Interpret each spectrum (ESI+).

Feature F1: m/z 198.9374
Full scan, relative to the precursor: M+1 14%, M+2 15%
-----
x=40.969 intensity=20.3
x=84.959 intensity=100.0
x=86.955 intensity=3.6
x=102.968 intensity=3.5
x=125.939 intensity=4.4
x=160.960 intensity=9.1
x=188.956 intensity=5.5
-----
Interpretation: Reads as inorganic or metal-containing ion. (p = 0.80). RT 0.7 min. CE 20.

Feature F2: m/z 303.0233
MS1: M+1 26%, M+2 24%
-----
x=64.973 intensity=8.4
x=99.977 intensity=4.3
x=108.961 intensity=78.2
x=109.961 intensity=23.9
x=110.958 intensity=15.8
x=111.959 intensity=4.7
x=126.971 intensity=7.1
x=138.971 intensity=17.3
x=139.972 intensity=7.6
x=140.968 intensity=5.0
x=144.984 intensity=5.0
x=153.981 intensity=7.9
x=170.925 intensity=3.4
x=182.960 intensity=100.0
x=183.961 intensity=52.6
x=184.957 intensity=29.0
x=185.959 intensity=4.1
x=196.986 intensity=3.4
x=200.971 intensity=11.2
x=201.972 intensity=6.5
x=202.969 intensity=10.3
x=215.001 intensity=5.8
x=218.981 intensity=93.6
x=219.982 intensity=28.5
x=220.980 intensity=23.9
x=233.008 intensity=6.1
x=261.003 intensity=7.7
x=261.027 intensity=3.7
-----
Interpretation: Reads as inorganic or metal-containing ion. (p = 0.80). RT 0.7 min. CE 20.

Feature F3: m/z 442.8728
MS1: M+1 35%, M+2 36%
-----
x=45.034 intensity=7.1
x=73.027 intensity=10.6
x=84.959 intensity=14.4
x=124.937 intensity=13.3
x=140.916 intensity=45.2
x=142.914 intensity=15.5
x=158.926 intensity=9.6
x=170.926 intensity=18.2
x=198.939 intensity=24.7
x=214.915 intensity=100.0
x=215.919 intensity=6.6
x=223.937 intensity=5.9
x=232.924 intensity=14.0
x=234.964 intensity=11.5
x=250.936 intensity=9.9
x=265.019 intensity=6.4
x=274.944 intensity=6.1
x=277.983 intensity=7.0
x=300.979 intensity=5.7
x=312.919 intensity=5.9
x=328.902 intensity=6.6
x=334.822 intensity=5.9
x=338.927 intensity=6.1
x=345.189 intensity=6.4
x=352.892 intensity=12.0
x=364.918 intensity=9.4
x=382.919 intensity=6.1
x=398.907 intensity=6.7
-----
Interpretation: Reads as inorganic or metal-containing ion. (p = 0.65). RT 0.8 min. CE 20.

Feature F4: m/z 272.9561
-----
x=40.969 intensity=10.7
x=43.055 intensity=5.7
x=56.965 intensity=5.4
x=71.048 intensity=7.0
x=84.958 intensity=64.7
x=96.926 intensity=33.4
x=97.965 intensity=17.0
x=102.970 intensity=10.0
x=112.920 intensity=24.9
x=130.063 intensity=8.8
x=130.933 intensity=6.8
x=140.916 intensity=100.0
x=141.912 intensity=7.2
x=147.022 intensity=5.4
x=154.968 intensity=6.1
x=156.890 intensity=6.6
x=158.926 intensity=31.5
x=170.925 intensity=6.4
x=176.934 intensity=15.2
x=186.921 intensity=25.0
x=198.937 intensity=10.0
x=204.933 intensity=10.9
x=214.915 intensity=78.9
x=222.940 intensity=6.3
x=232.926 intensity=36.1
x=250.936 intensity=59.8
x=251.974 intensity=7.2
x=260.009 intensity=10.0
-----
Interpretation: Reads as inorganic or metal-containing ion. (p = 0.80). RT 0.8 min. CE 20.

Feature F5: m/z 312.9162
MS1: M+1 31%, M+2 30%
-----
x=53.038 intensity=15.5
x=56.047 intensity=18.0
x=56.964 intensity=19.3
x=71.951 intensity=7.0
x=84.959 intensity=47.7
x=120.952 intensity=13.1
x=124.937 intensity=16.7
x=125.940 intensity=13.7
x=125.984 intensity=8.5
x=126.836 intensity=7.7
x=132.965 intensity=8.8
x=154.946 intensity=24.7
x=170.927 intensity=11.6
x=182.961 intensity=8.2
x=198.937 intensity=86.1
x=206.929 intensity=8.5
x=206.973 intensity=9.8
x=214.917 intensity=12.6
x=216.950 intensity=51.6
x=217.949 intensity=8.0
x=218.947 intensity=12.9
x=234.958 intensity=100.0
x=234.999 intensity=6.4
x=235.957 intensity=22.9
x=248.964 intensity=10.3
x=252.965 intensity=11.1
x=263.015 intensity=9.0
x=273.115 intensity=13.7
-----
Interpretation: Reads as inorganic or metal-containing ion. (p = 0.65). RT 0.8 min. CE 20.

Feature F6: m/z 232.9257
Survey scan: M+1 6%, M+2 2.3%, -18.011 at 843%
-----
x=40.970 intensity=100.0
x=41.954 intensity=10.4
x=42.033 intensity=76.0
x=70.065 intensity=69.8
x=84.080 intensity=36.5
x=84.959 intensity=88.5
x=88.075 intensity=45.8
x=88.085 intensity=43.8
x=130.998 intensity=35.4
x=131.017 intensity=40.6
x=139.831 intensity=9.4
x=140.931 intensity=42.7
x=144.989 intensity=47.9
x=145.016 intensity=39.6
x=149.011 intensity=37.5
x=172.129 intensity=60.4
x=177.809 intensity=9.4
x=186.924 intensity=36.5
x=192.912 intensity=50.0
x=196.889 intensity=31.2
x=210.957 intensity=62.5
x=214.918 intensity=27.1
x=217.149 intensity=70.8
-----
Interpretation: No annotation. RT 0.8 min. CE 20.

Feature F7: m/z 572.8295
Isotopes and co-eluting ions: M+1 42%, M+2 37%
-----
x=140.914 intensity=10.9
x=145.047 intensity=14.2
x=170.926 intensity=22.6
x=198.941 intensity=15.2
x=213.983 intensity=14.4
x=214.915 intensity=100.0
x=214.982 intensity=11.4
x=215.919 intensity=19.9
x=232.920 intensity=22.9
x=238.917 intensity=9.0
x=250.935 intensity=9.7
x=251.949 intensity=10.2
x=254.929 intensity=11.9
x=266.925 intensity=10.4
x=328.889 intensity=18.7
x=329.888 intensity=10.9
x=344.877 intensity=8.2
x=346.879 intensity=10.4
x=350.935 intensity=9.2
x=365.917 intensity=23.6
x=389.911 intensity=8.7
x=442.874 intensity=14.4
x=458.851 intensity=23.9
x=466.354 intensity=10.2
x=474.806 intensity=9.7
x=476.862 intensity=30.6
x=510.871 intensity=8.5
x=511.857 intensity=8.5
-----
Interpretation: Reads as inorganic or metal-containing ion. (p = 0.65). RT 0.8 min. CE 20.

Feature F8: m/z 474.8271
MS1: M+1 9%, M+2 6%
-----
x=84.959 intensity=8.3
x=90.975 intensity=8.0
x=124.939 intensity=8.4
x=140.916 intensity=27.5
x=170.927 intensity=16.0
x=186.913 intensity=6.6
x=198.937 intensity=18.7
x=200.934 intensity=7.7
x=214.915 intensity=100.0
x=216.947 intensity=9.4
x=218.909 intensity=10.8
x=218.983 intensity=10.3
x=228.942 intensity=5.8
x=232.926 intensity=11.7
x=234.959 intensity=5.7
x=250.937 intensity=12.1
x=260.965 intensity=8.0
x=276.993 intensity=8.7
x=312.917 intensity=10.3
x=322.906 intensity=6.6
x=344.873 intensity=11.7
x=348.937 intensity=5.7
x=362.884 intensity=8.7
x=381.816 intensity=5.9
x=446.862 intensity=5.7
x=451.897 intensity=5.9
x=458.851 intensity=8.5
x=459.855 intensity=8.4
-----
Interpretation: Reads as inorganic or metal-containing ion. (p = 0.65). RT 0.8 min. CE 20.

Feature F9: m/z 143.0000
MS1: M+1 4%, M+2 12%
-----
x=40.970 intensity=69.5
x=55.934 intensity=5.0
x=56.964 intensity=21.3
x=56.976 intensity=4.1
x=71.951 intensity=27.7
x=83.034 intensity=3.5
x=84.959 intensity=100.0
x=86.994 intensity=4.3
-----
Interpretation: Reads as inorganic or metal-containing ion. (p = 0.80). RT 0.8 min. CE 20.

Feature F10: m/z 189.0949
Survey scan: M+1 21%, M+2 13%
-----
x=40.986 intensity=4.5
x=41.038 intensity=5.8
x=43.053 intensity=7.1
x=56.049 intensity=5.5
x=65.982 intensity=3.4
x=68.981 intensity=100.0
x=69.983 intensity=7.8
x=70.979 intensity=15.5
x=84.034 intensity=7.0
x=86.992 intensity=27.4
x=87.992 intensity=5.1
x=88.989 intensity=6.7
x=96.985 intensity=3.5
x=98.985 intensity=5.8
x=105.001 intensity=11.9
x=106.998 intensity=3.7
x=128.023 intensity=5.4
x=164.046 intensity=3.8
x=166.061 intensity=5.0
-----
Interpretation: Small ions: 43.053 C3H7+, 41.038 C3H5+. RT 0.8 min. CE 20.

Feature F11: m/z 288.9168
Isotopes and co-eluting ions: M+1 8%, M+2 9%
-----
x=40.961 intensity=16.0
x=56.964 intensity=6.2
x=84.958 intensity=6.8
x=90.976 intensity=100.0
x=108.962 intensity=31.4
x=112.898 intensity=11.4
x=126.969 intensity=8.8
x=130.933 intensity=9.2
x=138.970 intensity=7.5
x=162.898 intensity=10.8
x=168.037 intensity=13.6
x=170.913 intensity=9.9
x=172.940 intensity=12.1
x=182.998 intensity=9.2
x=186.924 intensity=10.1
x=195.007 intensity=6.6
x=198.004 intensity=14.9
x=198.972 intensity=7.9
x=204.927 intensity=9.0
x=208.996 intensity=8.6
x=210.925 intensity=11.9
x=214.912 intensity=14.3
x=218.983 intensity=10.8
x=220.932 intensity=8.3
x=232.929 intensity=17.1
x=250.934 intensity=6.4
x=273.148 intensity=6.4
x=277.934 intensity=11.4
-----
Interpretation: Reads as inorganic or metal-containing ion. (p = 0.65). RT 0.8 min. CE 20.

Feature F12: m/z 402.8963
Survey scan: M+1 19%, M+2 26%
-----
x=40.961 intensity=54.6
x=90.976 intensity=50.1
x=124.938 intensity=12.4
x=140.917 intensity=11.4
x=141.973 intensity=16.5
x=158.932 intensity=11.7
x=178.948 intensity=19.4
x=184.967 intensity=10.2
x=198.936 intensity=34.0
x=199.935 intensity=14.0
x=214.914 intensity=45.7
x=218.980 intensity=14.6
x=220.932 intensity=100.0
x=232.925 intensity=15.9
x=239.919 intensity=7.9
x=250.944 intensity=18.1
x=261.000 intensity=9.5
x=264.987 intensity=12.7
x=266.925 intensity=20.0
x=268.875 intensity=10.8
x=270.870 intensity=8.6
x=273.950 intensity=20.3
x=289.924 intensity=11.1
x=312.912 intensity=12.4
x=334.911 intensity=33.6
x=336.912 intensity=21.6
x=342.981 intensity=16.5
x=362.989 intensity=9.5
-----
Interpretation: Reads as inorganic or metal-containing ion. (p = 0.65). RT 0.8 min. CE 20.

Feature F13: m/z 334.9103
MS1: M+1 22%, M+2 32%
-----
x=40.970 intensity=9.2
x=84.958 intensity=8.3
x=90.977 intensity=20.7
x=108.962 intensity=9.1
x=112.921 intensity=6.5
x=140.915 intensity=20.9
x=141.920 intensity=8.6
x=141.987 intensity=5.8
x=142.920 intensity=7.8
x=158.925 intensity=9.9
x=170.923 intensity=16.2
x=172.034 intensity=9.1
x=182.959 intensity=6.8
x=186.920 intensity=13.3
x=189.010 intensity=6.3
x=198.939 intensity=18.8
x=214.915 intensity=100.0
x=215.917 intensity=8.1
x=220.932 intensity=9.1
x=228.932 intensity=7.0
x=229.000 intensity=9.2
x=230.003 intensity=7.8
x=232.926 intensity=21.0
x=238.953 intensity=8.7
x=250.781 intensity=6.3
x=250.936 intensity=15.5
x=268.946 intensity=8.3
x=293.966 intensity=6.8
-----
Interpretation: Reads as inorganic or metal-containing ion. (p = 0.65). RT 0.8 min. CE 20.

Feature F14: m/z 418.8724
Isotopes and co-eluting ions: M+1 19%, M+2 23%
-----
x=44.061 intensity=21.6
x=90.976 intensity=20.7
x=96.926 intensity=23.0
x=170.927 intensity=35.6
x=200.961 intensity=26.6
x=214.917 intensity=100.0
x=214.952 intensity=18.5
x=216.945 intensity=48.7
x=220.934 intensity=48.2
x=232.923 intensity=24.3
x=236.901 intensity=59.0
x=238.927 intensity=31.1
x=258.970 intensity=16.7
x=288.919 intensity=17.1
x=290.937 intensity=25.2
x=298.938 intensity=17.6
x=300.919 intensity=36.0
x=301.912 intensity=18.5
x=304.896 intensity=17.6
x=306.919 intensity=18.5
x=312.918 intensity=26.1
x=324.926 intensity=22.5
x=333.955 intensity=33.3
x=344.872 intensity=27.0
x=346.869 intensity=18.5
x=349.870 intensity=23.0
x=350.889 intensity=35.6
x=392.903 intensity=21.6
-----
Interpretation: Reads as inorganic or metal-containing ion. (p = 0.65). RT 0.8 min. CE 20.

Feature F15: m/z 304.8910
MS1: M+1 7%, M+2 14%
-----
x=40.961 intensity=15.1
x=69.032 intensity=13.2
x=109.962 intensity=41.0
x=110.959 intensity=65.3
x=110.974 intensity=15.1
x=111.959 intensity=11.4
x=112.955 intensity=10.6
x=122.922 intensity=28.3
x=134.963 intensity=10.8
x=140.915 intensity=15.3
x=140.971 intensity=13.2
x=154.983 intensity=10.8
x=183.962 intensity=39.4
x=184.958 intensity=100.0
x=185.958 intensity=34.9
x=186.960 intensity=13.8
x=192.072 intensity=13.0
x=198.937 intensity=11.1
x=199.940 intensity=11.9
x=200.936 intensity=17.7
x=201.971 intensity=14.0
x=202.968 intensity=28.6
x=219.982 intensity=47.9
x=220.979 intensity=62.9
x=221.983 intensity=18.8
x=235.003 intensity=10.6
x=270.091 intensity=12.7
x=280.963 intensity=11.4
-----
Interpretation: Reads as inorganic or metal-containing ion. (p = 0.65). RT 0.8 min. CE 20.

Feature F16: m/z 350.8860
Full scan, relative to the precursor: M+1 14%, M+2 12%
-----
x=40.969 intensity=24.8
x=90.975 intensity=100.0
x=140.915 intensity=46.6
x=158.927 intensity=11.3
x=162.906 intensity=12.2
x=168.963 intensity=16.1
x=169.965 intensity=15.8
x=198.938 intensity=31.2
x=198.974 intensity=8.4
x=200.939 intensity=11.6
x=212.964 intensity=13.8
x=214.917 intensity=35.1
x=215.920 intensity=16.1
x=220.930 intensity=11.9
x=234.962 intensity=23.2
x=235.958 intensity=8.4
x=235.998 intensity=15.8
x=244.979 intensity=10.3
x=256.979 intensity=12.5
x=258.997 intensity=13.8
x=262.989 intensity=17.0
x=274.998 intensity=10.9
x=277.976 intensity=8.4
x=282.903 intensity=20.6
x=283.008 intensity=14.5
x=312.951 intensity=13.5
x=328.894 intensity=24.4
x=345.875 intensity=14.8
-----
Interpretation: Reads as inorganic or metal-containing ion. (p = 0.65). RT 0.8 min. CE 20.

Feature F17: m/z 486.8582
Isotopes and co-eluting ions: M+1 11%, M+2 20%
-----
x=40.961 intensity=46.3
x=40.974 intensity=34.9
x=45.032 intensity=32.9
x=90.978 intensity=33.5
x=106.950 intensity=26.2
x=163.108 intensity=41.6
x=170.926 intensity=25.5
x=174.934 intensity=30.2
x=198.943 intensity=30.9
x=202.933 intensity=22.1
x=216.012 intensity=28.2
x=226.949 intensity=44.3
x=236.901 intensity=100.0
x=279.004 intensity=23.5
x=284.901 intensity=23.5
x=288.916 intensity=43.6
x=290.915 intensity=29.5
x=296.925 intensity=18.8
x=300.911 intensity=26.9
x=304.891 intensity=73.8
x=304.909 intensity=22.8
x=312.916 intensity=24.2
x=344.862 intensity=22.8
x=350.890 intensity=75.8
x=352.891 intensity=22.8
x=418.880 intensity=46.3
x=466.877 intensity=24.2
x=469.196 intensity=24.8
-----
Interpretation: Reads as inorganic or metal-containing ion. (p = 0.65). RT 0.8 min. CE 20.

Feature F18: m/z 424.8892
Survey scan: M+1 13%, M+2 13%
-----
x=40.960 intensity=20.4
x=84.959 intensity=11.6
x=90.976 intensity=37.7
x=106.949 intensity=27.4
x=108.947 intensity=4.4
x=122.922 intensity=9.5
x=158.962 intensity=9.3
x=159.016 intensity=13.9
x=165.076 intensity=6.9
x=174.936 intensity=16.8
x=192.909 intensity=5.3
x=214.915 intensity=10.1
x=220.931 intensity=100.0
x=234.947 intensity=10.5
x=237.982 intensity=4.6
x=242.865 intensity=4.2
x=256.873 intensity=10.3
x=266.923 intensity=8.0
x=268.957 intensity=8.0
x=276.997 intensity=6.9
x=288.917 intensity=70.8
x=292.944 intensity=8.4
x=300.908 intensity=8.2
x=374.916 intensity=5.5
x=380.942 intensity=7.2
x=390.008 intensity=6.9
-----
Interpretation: Reads as inorganic or metal-containing ion. (p = 0.65). RT 0.8 min. CE 20.

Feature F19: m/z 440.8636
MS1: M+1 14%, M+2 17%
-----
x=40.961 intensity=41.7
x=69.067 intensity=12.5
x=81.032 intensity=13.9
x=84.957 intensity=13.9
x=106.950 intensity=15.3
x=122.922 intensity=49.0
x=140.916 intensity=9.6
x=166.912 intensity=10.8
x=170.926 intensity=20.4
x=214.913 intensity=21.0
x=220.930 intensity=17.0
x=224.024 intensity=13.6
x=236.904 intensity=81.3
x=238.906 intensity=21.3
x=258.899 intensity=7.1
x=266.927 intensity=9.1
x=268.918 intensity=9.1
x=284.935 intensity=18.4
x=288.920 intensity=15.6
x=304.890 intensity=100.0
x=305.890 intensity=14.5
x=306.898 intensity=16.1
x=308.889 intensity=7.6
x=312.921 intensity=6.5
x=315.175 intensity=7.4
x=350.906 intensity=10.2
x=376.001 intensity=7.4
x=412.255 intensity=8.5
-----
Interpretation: Reads as inorganic or metal-containing ion. (p = 0.65). RT 0.8 min. CE 20.

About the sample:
Sample origin: Homo sapiens
Instrument: Bruker TIMS tof MS
Sample: extract: FASP filtrate; material: urine; factor: Metabolite peak Area; sample source: Urine; chromatography: Reversed phase; Bruker Intensity Solo 1.8 C18-2 (2.1 × 100 mm 1.8 μm 90 Å)
Title: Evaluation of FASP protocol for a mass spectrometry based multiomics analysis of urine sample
